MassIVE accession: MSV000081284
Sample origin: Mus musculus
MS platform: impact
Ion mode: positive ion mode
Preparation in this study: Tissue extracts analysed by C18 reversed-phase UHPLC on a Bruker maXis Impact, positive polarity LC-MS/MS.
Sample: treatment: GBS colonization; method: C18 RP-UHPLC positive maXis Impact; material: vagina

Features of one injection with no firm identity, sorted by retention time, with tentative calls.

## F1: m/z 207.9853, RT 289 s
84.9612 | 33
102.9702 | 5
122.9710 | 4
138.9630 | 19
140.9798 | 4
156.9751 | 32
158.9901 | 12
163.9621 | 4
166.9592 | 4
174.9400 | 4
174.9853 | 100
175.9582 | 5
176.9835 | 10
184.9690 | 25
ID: Reads as inorganic or metal-containing ion.

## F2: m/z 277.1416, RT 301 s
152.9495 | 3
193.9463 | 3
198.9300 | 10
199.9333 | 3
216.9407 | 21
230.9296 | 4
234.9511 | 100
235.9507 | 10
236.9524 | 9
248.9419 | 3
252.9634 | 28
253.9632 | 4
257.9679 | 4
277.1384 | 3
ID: Reads as inorganic or metal-containing ion.

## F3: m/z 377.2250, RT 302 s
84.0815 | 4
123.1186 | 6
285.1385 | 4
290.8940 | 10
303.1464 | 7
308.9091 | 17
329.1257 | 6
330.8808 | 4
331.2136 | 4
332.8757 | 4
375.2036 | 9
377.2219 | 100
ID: Tentative composition C24H29N2O2+. A better scan would help confirm this.
